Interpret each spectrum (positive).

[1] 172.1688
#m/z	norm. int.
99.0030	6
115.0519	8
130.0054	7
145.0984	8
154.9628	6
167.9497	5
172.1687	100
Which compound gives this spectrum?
Ion formula probably C10H22NO+. A better scan would help confirm this. It comes off at 4.7 min.

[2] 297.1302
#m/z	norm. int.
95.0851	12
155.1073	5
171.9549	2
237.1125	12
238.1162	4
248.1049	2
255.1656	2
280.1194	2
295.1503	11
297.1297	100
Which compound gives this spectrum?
Fragment formulas: 237.1125 C13H17O4+, 155.1073 C9H15O2+, 95.0851 C7H11+. Ion formula probably C13H22NaO6+. It comes off at 4.4 min.

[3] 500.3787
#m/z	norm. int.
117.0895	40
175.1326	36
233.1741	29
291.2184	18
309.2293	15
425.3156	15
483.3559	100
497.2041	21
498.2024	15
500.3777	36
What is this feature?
Ion formula probably C24H54NO9+. It comes off at 4.5 min.

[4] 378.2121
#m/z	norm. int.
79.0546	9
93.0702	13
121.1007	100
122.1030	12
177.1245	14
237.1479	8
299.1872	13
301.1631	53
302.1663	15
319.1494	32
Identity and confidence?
Likely formula C17H28O8 ([M+NH4]+, ion C17H32NO8+). Confidence 0.82. It comes off at 4.7 min.
Candidates for C17H28O8 [M+NH4]+, with the chance of each: C=CC(C)(CCC=C(C)C(=O)OC)OC1OC(CO)C(O)C(O)C1O 0.14 | CC1(C)C2CC(OC=O)C1(C)C(OC1OC(CO)C(O)C(O)C1O)C2 0.03 | something else 0.83

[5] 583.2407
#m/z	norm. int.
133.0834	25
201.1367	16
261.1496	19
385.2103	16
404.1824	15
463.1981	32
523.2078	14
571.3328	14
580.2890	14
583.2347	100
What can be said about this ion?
No confident formula. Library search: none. It comes off at 4.6 min.

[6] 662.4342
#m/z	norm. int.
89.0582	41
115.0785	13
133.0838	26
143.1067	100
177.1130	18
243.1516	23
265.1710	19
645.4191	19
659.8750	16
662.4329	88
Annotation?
Ion formula probably C30H64NO14+. A better scan would help confirm this. It comes off at 4.5 min.

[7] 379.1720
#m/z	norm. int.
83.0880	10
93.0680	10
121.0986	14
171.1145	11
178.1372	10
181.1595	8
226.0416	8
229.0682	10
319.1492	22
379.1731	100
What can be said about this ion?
Mass differences fit C2H4O2 to 319.1492. Composition C18H28NaO7+; not identified further. A better scan would help confirm this. It comes off at 4.6 min.

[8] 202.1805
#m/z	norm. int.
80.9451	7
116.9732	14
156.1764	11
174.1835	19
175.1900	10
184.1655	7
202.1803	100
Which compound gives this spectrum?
Composition C11H24NO2+; not identified further. A better scan would help confirm this. It comes off at 4.4 min.

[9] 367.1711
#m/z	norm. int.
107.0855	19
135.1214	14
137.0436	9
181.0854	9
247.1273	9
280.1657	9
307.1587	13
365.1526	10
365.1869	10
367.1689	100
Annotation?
By mass alone: 107.0855 C8H11+. No confident formula. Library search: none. It comes off at 4.5 min.

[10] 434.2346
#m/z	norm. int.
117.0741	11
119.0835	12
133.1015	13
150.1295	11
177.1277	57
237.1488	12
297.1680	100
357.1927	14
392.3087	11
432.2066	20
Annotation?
By mass alone: 133.1015 C10H13+. No confident formula. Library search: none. It comes off at 4.6 min.

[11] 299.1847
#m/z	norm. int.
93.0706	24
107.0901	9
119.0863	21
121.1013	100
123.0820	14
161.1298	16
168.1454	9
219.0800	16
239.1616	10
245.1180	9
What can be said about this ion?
Ion formula probably C16H27O5+. Confidence 0.80. It comes off at 4.7 min.

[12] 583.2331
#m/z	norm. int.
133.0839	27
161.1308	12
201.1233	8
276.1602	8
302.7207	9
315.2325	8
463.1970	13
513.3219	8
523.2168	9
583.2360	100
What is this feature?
No confident formula. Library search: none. It comes off at 4.6 min.

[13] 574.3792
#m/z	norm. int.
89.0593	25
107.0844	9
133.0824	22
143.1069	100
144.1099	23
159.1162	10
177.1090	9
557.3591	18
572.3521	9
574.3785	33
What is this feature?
Ion formula probably C26H56NO12+. Confidence 0.89. It comes off at 4.5 min.

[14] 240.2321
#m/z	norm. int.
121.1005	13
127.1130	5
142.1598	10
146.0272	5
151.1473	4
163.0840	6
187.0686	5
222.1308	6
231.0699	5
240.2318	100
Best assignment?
Fragments: 151.1473 C11H19+, 121.1005 C9H13+. Ion formula probably C15H30NO+. It comes off at 4.8 min.

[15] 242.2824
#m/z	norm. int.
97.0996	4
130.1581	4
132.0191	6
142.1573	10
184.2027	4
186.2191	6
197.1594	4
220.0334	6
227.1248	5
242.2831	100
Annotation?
Mass differences fit C4H8 to 186.2191. Composition C16H36N+; not identified further. A better scan would help confirm this. It comes off at 4.5 min.

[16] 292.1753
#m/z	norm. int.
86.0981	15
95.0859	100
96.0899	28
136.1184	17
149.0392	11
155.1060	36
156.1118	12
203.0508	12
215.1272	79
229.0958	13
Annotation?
Ion formula probably C13H26NO6+. Confidence 0.83. It comes off at 4.4 min.

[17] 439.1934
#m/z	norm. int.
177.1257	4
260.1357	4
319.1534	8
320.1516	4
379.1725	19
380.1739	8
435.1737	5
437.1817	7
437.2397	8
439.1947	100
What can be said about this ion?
Mass differences fit C2H4O2 to 379.1725. No confident formula. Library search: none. It comes off at 4.6 min.

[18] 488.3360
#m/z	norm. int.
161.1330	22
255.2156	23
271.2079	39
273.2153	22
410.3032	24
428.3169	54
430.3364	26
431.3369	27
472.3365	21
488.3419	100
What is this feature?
By mass alone: 161.1330 C12H17+. No confident formula. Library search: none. It comes off at 4.5 min.

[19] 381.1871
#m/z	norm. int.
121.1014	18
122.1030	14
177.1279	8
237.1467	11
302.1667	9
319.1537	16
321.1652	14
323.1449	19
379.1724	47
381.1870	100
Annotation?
Mass differences fit C2H4O2 to 321.1652. Composition C18H30NaO7+; not identified further. A better scan would help confirm this. It comes off at 4.7 min.

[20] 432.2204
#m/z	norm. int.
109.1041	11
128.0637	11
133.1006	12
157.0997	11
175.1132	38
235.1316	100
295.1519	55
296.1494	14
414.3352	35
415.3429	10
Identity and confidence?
Ion formula probably C20H34NO9+. A better scan would help confirm this. Confidence 0.80. It comes off at 4.4 min.

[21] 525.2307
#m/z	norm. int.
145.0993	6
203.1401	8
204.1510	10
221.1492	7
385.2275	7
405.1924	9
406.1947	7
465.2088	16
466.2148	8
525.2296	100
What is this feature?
Mass differences fit C2H4O2 to 465.2088. Ion formula probably C24H38NaO11+. It comes off at 4.9 min.

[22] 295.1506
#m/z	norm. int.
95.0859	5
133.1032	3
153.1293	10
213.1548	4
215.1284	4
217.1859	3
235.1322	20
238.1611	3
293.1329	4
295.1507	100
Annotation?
Composition C14H24NaO5+; not identified further. A better scan would help confirm this. It comes off at 4.5 min.

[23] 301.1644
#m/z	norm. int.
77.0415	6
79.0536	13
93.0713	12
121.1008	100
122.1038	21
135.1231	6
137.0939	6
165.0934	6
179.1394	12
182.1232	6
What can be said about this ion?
Mass differences fit C6H12O6 to 121.1008. Ion formula probably C15H25O6+. Confidence 0.58. It comes off at 4.7 min.

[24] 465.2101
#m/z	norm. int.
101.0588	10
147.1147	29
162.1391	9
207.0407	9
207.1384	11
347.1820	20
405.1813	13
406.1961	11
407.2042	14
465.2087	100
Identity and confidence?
Ion formula probably C22H34NaO9+. A better scan would help confirm this. It comes off at 4.9 min.

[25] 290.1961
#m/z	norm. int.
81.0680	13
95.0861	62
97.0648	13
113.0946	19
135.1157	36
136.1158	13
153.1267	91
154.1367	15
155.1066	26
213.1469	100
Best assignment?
Ion formula probably C14H28NO5+. Confidence 0.63. It comes off at 4.4 min.

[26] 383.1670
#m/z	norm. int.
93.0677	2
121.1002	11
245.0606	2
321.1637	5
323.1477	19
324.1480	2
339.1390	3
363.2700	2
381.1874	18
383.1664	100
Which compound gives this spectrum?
Ion formula probably C17H28NaO8+. A better scan would help confirm this. Confidence 0.88. It comes off at 4.7 min.

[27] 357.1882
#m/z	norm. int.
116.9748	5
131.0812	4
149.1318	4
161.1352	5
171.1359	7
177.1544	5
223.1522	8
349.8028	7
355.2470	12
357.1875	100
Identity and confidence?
By mass alone: 149.1318 C11H17+, 131.0812 C5H11N2O2+. No confident formula. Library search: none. It comes off at 4.9 min.

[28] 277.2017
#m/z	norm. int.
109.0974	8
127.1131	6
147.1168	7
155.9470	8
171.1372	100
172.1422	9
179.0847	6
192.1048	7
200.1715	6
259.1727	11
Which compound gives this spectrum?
Ion formula probably C14H29O5+. A better scan would help confirm this. Confidence 0.78. It comes off at 4.9 min.

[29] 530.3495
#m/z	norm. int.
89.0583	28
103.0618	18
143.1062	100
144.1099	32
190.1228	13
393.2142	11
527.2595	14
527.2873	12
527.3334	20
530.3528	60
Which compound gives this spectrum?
[M+NH4]+ of C24H48O11; best candidate, uncertain: CCCCCC(=O)OCCOCCOCCOCCOCCOCCOCCOCCOCCO. A better scan would help confirm this. Confidence 0.67. It comes off at 4.4 min.
Candidates for C24H48O11 [M+NH4]+, with the chance of each: CCCCCC(=O)OCCOCCOCCOCCOCCOCCOCCOCCOCCO 0.67 | something else 0.33

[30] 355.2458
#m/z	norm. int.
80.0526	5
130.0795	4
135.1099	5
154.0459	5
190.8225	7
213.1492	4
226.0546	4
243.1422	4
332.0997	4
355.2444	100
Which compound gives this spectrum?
Composition C18H36NaO5+; not identified further. Another ion of the same compound would help confirm this. It comes off at 4.9 min.

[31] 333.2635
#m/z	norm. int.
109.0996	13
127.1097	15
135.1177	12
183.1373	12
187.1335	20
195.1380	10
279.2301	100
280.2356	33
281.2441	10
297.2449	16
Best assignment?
Mass differences fit 3 H2O to 279.2301. Likely formula C18H36O5 ([M+H]+, ion C18H37O5+). A better scan would help confirm this. Confidence 0.78. It comes off at 4.9 min.
Candidates for C18H36O5 [M+H]+, with the chance of each: Isophloionolic acid, O=C(O)CCCCCCCC(O)C(O)CCCCCCCCO 0.06 | 9,10,12-trihydroxyoctadecanoic acid, CCCCCCC(O)CC(O)C(O)CCCCCCCC(=O)O 0.04 | 9,10,13-trihydroxystearic acid, CCCCCC(O)CCC(O)C(O)CCCCCCCC(=O)O 0.03 | something else 0.87

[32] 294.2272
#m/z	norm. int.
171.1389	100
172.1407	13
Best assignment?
Ion formula probably C14H32NO5+. Another ion of the same compound would help confirm this. Some main peaks are unassigned, so the spectrum may be mixed. It comes off at 4.9 min.

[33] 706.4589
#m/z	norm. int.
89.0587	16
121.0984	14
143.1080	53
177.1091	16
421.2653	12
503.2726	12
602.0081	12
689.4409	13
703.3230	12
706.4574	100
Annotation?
Ion formula probably C32H68NO15+. A better scan would help confirm this. It comes off at 4.5 min.

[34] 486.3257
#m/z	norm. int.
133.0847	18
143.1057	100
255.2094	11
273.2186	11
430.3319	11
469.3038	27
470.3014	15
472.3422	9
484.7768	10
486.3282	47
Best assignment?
[M+NH4]+ of C22H44O10; best candidate, uncertain: CCCCCC(=O)OCCOCCOCCOCCOCCOCCOCCOCCO. A better scan would help confirm this. Confidence 0.53. It comes off at 4.4 min.
Candidates for C22H44O10 [M+NH4]+, with the chance of each: CCCCCC(=O)OCCOCCOCCOCCOCCOCCOCCOCCO 0.53 | something else 0.47

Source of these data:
Sample origin: Homo sapiens
MS platform: maXis impact HD
Sample: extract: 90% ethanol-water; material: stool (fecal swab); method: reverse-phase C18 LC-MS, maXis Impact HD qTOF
Study: American Gut Phase 1 - Metabolomics
Repository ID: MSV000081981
